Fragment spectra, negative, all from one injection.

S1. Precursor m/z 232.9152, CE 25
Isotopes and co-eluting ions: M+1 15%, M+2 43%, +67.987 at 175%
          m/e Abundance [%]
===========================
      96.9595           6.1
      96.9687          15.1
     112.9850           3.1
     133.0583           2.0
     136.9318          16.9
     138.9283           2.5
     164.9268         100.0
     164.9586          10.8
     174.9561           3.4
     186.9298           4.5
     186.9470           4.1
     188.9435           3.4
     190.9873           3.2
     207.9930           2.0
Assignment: Reads as inorganic or metal-containing ion. Retention 6.0 min.

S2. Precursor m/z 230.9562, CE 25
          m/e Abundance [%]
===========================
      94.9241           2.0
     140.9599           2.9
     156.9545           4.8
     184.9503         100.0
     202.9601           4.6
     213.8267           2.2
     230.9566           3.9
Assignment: Reads as inorganic or metal-containing ion. Retention 6.1 min.

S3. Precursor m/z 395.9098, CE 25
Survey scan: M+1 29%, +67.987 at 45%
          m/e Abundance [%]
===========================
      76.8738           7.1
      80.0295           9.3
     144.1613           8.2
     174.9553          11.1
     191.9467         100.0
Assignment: Reads as inorganic or metal-containing ion. Retention 6.1 min.

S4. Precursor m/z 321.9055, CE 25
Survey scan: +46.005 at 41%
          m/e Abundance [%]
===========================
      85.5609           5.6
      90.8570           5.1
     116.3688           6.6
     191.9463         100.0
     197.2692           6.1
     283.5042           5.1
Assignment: Reads as inorganic or metal-containing ion. This scan alone may not settle the call. Retention 6.1 min.

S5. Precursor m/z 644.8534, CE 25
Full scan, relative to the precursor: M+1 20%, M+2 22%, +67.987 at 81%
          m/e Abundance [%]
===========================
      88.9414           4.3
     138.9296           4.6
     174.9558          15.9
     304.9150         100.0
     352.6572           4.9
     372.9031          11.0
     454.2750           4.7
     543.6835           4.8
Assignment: Reads as inorganic or metal-containing ion. Retention 6.1 min.

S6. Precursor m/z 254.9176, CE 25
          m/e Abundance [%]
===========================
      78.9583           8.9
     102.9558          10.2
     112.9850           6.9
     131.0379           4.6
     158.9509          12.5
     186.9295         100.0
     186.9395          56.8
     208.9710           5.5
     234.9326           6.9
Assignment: Reads as inorganic or metal-containing ion. The spectrum may be mixed. Retention 6.1 min.

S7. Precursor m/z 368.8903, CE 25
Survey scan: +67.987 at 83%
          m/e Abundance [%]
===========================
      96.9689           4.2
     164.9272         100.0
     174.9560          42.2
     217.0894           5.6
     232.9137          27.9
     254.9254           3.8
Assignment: Reads as inorganic or metal-containing ion. Retention 6.0 min.

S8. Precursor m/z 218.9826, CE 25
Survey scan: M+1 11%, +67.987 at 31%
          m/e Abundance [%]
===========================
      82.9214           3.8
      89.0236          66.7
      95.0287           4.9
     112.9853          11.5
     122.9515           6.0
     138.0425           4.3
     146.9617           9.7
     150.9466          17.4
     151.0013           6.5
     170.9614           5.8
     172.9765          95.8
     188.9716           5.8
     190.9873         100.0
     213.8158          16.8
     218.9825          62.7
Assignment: Reads as inorganic or metal-containing ion. Retention 6.0 min.

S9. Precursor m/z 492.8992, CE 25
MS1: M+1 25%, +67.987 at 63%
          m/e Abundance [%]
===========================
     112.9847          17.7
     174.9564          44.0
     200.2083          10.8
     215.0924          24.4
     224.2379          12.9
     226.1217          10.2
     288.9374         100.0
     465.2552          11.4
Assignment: Reads as inorganic or metal-containing ion. Retention 6.1 min.

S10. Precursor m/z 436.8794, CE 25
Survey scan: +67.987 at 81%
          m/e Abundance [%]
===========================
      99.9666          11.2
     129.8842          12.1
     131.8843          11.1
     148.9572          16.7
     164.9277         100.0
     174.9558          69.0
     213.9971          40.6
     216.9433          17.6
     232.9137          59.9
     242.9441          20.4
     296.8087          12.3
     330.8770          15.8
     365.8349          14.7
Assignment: Reads as inorganic or metal-containing ion. Retention 6.1 min.

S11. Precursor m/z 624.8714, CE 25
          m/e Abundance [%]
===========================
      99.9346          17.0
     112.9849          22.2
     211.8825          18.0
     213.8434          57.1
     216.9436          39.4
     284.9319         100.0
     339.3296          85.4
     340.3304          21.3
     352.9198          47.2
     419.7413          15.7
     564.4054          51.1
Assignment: Reads as inorganic or metal-containing ion. The spectrum may be mixed. Retention 6.0 min.

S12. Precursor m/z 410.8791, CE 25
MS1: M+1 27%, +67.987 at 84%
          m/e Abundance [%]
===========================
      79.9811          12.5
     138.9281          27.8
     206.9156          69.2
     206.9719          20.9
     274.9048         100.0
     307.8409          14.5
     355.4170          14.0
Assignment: Reads as inorganic or metal-containing ion. Retention 6.0 min.

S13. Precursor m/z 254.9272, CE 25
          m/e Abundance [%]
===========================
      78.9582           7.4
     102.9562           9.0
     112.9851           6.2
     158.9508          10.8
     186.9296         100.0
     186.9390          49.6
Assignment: Reads as inorganic or metal-containing ion. The spectrum may be mixed. Retention 6.1 min.

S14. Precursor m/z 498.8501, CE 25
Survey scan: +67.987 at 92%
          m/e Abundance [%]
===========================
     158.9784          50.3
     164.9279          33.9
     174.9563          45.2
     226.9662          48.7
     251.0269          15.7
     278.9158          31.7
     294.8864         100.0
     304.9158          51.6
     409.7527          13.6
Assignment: Reads as inorganic or metal-containing ion. Retention 6.1 min.

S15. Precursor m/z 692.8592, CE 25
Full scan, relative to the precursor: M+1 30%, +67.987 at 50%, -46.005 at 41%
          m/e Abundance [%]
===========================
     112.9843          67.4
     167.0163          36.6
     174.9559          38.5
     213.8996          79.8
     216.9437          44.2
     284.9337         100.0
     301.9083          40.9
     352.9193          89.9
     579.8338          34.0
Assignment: Reads as inorganic or metal-containing ion. Retention 6.0 min.

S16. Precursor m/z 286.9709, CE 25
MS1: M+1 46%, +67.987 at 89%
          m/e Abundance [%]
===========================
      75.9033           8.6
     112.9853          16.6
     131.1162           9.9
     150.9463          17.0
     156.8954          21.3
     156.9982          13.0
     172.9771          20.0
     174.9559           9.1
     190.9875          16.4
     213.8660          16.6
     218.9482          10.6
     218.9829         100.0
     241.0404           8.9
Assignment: Reads as inorganic or metal-containing ion. Retention 6.1 min.

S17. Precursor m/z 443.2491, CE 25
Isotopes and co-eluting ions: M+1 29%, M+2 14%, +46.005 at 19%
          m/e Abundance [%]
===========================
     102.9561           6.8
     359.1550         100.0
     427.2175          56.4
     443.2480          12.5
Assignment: Candidate ion formulas, none certain: C23H39O6S-, score 0.53. If right, neutral C23H40O6S, [M-H]-. Under C23H39O6S-: main product ions: 427.2175 C22H35O6S-, 359.1550 C17H27O6S-. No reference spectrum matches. Retention 6.0 min.

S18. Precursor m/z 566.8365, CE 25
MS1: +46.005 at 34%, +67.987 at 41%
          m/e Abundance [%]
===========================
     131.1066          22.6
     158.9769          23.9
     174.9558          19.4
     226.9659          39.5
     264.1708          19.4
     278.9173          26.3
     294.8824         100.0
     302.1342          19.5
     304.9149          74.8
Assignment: Reads as inorganic or metal-containing ion. Retention 6.1 min.

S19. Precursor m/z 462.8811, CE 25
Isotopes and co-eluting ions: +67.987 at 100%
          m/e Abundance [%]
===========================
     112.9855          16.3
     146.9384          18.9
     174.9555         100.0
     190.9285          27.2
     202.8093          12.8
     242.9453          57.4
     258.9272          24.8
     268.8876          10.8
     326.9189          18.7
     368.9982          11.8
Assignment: Reads as inorganic or metal-containing ion. Retention 6.1 min.

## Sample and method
Sample origin: Homo sapiens
Acquired on: ABI Sciex 6600 TripleTOF
Preparation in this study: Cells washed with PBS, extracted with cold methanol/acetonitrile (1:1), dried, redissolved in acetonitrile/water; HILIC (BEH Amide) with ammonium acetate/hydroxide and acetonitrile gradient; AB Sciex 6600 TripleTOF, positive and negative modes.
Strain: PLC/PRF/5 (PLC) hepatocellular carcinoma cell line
Material: Cultured cells
Genotype: circLARP2 knockout
Run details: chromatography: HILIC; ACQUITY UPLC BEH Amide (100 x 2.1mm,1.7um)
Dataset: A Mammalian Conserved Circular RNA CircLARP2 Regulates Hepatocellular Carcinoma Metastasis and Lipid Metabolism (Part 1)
